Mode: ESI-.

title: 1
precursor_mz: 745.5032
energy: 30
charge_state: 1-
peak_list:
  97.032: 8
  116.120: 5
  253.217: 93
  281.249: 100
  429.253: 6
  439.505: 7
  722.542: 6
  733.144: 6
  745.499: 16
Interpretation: Ion formula C40H74O10P-; adduct and structure open. Retention 12.0 min.
Peak formulas, by exact mass: m/z 253.217 C16H29O2-; m/z 281.249 C18H33O2-; m/z 745.499 precursor

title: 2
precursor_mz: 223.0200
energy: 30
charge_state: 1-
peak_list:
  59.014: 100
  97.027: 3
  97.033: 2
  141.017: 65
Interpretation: Probably not a sample metabolite as such: salt cluster ion, C6H9O6Na2-. Retention 11.8 min.

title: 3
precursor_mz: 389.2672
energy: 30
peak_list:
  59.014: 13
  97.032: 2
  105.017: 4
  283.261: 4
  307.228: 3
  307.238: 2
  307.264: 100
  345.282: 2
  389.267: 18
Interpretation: Fragments with one fitting formula: 59.014 C2H3O2-. Retention 11.9 min.

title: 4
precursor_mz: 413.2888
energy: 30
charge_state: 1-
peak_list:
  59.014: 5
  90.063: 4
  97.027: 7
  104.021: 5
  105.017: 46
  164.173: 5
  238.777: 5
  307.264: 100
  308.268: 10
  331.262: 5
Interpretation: Fragments with one fitting formula: 59.014 C2H3O2-. Retention 12.1 min.

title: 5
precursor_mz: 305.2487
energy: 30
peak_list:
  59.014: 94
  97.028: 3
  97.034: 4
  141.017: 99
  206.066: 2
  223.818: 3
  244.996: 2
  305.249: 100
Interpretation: Ion formula C20H33O2-; adduct and structure open. This scan alone may not settle the call. The spectrum may be mixed. Retention 12.1 min.

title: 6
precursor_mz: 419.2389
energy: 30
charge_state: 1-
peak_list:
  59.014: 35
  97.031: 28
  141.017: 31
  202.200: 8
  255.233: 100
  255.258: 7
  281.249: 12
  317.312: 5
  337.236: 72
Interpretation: A weak lead: FA 20:3, C20H34O2, [M+CF3COO]-. This ion alone may not settle the call. Retention 11.8 min.
Peak formulas, by exact mass: m/z 59.014 C2H3O2-; m/z 97.031 C2H6FO3-; m/z 141.017 C4H4F3O2-; m/z 255.233 C16H31O2-; m/z 281.249 C18H33O2-

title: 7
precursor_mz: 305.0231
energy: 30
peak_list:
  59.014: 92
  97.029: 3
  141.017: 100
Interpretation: Probably not a sample metabolite as such: salt cluster ion, C8H12O8Na3-. The spectrum may be mixed. Retention 12.0 min.

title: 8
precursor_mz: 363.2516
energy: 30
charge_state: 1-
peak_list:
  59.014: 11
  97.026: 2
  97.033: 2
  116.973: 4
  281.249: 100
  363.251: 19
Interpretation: Fragments with one fitting formula: 59.014 C2H3O2-. Tentative formulas, best first: C20H34F3O2-, score 0.10. Retention 12.1 min.

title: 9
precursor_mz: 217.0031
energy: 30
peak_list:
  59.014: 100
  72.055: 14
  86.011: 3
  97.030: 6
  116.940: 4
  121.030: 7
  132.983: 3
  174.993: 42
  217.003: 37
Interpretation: Precursor loses C2H2O to 174.993. Fragments with one fitting formula: 97.030 C5H5O2-, 59.014 C2H3O2-. Tentative formulas, best first: C5H5N4O4S-, score 0.09. Retention 12.1 min.

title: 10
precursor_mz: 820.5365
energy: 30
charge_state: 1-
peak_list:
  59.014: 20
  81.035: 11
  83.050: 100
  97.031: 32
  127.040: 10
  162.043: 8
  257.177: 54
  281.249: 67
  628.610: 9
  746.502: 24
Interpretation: A weak lead: PC 32:2;O2, C40H76NO10P, [M+CH3COO]-. Retention 12.1 min.
Peak formulas, by exact mass: m/z 59.014 C2H3O2-; m/z 81.035 C5H5O-; m/z 83.050 C5H7O-; m/z 127.040 C6H7O3-; m/z 257.177 C14H25O4-; m/z 281.249 C18H33O2-

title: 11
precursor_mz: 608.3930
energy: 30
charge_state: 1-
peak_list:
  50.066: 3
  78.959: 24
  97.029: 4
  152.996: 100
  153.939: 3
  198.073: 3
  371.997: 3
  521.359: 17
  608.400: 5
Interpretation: Likely the lipid PS O-24:0 (C30H60NO9P, [M-H]-). Retention 11.9 min.
Peak formulas, by exact mass: m/z 78.959 O3P-; m/z 97.029 C5H5O2-; m/z 152.996 C3H6O5P-; m/z 521.359 C27H54O7P-; m/z 608.400 precursor

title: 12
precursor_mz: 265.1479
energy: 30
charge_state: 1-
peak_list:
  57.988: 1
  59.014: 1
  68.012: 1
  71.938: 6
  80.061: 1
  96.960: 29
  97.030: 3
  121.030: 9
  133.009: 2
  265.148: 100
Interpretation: Likely Dodecyl sulfate, CCCCCCCCCCCCOS(=O)(=O)O or a close isomer (C12H26O4S, [M-H]-). Retention 11.8 min.
Chance of each structure for C12H26O4S [M-H]-: Dodecyl sulfate, CCCCCCCCCCCCOS(=O)(=O)O 0.73; something else 0.27
Peak formulas, by exact mass: m/z 96.960 HO4S-; m/z 97.030 C5H5O2-; m/z 265.148 precursor

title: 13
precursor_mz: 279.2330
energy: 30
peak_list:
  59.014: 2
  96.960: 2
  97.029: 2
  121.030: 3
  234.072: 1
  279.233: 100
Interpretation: Tentative composition C18H31O2-. Retention 12.0 min.

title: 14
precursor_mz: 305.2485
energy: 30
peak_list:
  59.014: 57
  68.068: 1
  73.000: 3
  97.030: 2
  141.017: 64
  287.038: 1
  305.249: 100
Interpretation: Ion formula C20H33O2-; adduct and structure open. This scan alone may not settle the call. Retention 11.9 min.

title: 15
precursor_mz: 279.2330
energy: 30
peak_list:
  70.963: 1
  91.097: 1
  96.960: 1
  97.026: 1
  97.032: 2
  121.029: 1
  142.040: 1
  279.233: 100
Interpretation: Tentative composition C18H31O2-. This scan alone may not settle the call. Retention 11.9 min.

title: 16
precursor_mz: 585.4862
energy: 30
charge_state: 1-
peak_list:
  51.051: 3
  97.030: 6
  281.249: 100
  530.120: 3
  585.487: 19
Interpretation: Tentatively FAHFA 36:1, CCCCCCCCC=CCCCCCCCC(=O)OC(CCCCCCCCC)CCCCCCCC(=O)O or a related isomer (C36H68O4, [M+Na-2H]-). This ion alone may not settle the call. Retention 11.8 min.
Peak formulas, by exact mass: m/z 97.030 C5H5O2-; m/z 281.249 C18H33O2-; m/z 585.487 precursor

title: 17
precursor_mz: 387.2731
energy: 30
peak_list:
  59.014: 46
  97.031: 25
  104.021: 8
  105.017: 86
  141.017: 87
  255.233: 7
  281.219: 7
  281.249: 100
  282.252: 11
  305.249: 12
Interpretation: Fragments with one fitting formula: 97.031 C5H5O2-, 59.014 C2H3O2-. Retention 11.9 min.

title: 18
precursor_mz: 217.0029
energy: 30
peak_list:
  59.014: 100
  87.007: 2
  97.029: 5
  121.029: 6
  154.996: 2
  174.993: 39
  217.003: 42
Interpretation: Precursor loses C2H2O to 174.993. Fragments with one fitting formula: 59.014 C2H3O2-. Retention 11.7 min.

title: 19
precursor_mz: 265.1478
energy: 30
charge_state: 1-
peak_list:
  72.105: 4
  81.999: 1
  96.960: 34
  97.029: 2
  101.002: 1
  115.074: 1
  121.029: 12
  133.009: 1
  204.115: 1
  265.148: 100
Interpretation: Likely Dodecyl sulfate, CCCCCCCCCCCCOS(=O)(=O)O or a close isomer (C12H26O4S, [M-H]-). Likely class: Organic sulfuric acids and derivatives. Retention 12.0 min.
Chance of each structure for C12H26O4S [M-H]-: Dodecyl sulfate, CCCCCCCCCCCCOS(=O)(=O)O 0.73; something else 0.27
Peak formulas, by exact mass: m/z 96.960 HO4S-; m/z 97.029 C5H5O2-; m/z 265.148 precursor

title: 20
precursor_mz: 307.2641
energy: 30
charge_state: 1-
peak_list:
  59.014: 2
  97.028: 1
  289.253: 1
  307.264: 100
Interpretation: Likely formula C20H36O2 ([M-H]-, ion C20H35O2-). Retention 12.1 min.
Peak formulas, by exact mass: m/z 59.014 C2H3O2-; m/z 289.253 C20H33O-; m/z 307.264 precursor

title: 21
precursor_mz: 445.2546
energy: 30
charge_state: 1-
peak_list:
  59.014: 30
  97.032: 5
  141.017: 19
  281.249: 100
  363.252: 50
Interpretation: A weak lead: FA 22:4, C22H36O2, [M+CF3COO]-. This ion alone may not settle the call. Retention 11.8 min.
Peak formulas, by exact mass: m/z 59.014 C2H3O2-; m/z 281.249 C18H33O2-

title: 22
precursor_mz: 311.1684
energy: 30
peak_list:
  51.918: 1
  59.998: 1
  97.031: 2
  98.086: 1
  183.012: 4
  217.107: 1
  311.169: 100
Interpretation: Tentative composition C17H27O3S-. Retention 11.7 min.
Chance of each structure for C17H28O3S [M-H]-: C11-LAS, CCCCCCC(CCCC)c1ccc(S(=O)(=O)O)cc1 0.16; 4-undecan-3-ylbenzenesulfonic acid, CCCCCCCCC(CC)c1ccc(S(=O)(=O)O)cc1 0.08; something else 0.76
Peak formulas, by exact mass: m/z 183.012 C8H7O3S-; m/z 217.107 C14H17S-; m/z 311.169 precursor

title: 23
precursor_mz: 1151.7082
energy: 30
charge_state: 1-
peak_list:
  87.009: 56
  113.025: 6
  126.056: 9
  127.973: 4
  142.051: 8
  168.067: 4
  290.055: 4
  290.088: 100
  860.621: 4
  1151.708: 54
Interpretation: Likely formula C57H104N2O21 ([M-H]-, ion C57H103N2O21-). Likely class: Sphingolipids. Retention 12.0 min.
Chance of each structure for C57H104N2O21 [M-H]-: GM3 d18:1/16:0, CCCCCCCCCCCCCC=CC(O)C(COC1OC(CO)C(OC2OC(CO)C(O)C(OC3(C(=O)O)CC(O)C(NC(C)=O)C(C(O)C(O)CO)O3)C2O)C(O)C1O)NC(=O)CCCCCCCCCCCCCCC 0.30; GM3 d20:1/14:0, CCCCCCCCCCCCCCCC=CC(O)C(COC1OC(CO)C(OC2OC(CO)C(O)C(OC3(C(=O)O)CC(O)C(NC(C)=O)C(C(O)C(O)CO)O3)C2O)C(O)C1O)NC(=O)CCCCCCCCCCCCC 0.10; CCCCCCCCCCCCCCC=CC(O)C(COC1OC(CO)C(OC2OC(CO)C(O)C(OC3(C(=O)O)CC(O)C(NC(C)=O)C(C(O)C(O)CO)O3)C2O)C(O)C1O)NC(=O)CCCCCCCCCCCCCC 0.03; CCCCCCCCCC=CC(O)C(COC1OC(CO)C(OC2OC(CO)C(O)C(OC3(C(=O)O)CC(O)C(NC(C)=O)C(C(O)C(O)CO)O3)C2O)C(O)C1O)NC(=O)CCCCCCCCCCCCCCCCCCC 0.03; something else 0.54
Peak formulas, by exact mass: m/z 87.009 C3H3O3-; m/z 113.025 C5H5O3-; m/z 126.056 C6H8NO2-; m/z 142.051 C6H8NO3-; m/z 290.088 C11H16NO8-; m/z 1151.708 precursor

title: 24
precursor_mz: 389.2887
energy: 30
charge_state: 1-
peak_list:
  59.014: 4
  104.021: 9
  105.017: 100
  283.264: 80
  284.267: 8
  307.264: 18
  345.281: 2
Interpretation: Tentative composition C21H41O6-. This ion alone may not settle the call. Some main peaks are unassigned, so the spectrum may be mixed. Retention 12.2 min.

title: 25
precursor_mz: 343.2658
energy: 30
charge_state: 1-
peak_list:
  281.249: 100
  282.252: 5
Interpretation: Tentative composition C20H37O4-. What was isolated is the M+2 isotope of that ion. Retention 11.7 min.

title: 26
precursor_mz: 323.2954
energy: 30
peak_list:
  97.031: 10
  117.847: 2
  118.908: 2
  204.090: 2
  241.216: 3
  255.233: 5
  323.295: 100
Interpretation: Tentative composition C21H39O2-. This scan alone may not settle the call. Retention 12.0 min.
Peak formulas, by exact mass: m/z 97.031 C5H5O2-; m/z 241.216 C15H29O2-; m/z 255.233 C16H31O2-; m/z 323.295 precursor

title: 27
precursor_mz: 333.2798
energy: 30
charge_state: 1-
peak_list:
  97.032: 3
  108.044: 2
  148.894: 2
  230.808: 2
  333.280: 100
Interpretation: Tentative composition C20H38NaO2-. This ion alone may not settle the call. Retention 12.1 min.

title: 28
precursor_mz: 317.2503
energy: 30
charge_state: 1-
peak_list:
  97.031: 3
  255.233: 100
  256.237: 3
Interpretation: Tentative formulas, best first: C21H33O2-, score 0.68. Top candidate: [M-H]- of C21H34O2. Retention 12.0 min.

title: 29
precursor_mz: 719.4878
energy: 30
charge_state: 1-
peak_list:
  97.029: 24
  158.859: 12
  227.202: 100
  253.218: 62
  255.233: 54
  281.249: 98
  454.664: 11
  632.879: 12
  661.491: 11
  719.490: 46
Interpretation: Tentative composition C38H72O10P-. Retention 12.0 min.
Peak formulas, by exact mass: m/z 97.029 C5H5O2-; m/z 227.202 C14H27O2-; m/z 253.218 C16H29O2-; m/z 255.233 C16H31O2-; m/z 281.249 C18H33O2-; m/z 719.490 precursor

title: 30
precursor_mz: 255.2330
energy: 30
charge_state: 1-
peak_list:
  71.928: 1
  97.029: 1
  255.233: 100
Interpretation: Tentative composition C16H31O2-. Possibly formed in the source. Retention 11.9 min.

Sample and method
Organism or sample type: Mus musculus
Instrument: Thermo Q Exactive Plus Orbitrap
Method: negative ionization, reversed phase lipidomics
Time: 48 hours after transfection
Material: Neuro2A cells
Strain: N2A Piezo1 knockout cell line
Run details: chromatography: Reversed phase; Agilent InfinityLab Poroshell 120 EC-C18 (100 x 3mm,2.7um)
Title: Analysis of lipid profiles of N2A-Pz1-KO cells expressing tdTOMATO-vector (mock), TMEM120A, or TMEM120B
